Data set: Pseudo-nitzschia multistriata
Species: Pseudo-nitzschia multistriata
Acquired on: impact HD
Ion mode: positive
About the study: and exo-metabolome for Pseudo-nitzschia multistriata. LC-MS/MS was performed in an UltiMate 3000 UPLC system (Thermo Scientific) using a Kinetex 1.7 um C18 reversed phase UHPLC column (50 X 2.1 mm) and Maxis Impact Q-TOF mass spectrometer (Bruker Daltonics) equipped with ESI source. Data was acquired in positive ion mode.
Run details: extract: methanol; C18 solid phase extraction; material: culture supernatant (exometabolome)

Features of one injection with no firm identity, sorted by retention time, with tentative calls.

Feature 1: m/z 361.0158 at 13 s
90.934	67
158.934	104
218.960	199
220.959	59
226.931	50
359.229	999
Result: Likely inorganic or metal-containing ion. Confidence 0.65.

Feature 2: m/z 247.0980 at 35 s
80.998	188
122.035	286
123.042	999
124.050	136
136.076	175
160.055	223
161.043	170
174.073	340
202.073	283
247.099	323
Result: Not annotated.

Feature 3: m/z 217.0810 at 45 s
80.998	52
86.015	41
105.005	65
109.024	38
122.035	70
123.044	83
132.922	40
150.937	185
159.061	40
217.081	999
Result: Small ions: 122.035 C5H4N3O+.

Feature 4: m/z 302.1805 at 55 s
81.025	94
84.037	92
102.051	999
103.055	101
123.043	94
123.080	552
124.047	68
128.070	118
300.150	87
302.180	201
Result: No confident match or formula.

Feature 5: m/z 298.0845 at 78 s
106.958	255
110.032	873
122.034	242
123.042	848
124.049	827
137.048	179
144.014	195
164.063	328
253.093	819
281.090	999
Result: Small ions: 122.034 C5H4N3O+.

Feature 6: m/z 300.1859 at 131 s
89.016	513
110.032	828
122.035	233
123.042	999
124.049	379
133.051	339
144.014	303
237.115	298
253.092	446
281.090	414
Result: No annotation.

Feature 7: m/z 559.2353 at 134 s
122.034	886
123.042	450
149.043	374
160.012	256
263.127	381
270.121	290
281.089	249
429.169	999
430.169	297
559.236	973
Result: Small ions: 122.034 C5H4N3O+.

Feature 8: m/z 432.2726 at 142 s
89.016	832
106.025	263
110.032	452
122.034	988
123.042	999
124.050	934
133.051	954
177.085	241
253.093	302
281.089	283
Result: Small ions: 133.051 C6H5N4+, 124.050 C5H6N3O+, 122.034 C5H4N3O+.

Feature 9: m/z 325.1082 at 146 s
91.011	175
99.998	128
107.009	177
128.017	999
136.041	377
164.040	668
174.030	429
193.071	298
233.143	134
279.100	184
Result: No annotation.

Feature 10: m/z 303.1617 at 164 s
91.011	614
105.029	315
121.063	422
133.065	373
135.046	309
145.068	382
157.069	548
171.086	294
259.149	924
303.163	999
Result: Unassigned.

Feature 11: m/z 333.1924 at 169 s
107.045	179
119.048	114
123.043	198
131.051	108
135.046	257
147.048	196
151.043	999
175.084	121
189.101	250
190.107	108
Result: No confident match or formula.

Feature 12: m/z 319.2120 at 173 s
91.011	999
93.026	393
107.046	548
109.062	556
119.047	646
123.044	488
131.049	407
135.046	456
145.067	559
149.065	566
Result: No confident match or formula.

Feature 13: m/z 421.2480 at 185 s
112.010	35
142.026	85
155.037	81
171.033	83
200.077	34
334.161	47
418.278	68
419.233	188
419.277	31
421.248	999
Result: Unknown.

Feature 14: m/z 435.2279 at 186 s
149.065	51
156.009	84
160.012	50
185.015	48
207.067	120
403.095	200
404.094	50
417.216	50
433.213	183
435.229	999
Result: Neutral losses: H2O to 417.216.

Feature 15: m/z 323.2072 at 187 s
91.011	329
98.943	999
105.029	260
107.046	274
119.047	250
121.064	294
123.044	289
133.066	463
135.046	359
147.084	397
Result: Small ions: 123.044 C7H7O2+.

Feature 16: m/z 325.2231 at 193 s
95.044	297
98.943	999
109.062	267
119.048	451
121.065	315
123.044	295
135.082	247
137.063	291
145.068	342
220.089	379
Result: Small ions: 123.044 C7H7O2+, 121.065 C8H9O+.

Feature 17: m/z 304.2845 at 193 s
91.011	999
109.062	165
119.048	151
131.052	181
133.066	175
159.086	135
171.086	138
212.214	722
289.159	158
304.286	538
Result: Not annotated.

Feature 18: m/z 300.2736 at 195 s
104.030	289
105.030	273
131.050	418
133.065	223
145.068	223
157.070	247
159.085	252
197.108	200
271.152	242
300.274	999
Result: Unassigned.

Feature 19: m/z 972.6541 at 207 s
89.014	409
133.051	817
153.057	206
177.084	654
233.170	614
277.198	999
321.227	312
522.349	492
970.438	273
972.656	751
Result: Small ions: 133.051 C6H5N4+.

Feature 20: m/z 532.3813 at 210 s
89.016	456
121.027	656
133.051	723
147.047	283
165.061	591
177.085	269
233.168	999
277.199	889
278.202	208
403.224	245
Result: Small ions: 133.051 C6H5N4+.

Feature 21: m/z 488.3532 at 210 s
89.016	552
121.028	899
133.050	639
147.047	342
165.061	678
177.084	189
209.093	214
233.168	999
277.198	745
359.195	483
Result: Small ions: 133.050 C6H5N4+. Candidate ion formulas, none certain: C25H50N3O4S+ (52% of fragment height).

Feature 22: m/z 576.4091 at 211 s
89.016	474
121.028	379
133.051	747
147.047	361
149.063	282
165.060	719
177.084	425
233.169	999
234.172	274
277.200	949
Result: Small ions: 133.051 C6H5N4+, 121.028 C7H5O2+.

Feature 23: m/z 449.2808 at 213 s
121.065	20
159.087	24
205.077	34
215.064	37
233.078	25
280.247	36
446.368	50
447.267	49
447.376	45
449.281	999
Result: Small ions: 121.065 C8H9O+.

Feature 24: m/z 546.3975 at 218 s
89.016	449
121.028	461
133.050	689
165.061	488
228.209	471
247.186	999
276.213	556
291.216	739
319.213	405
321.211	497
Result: No annotation.

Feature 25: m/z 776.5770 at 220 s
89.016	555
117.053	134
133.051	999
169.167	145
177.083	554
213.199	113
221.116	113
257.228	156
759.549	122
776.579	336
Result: Neutral losses: NH3 to 759.549. Small ions: 133.051 C6H5N4+.

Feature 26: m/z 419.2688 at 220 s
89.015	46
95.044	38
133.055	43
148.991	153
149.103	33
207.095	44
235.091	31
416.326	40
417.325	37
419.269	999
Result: No confident match or formula.

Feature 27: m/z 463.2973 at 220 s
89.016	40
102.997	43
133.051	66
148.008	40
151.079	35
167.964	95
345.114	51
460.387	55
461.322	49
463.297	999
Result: Small ions: 133.051 C6H5N4+.

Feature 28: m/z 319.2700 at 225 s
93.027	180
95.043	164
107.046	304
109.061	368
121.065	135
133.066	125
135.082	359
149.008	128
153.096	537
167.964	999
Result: Unknown.

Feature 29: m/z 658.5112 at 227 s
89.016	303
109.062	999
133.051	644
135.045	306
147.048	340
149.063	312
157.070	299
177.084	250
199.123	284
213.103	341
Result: Small ions: 133.051 C6H5N4+.

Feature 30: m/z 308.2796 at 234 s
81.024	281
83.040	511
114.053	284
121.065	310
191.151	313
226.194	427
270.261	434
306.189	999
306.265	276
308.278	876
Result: No annotation.

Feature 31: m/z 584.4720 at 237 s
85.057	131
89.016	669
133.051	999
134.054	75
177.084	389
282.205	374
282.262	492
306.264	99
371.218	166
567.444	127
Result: Neutral losses: NH3 to 567.444. Small ions: 133.051 C6H5N4+.

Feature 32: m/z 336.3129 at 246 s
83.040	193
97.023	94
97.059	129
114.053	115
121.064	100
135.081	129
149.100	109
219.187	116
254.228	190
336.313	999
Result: Unknown.

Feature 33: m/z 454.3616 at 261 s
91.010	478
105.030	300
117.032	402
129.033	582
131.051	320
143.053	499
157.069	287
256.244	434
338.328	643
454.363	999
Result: Small ions: 129.033 C9H5O+.

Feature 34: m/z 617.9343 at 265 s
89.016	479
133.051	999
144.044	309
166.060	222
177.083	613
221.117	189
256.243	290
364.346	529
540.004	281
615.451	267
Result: Small ions: 144.044 C9H6NO+, 133.051 C6H5N4+.
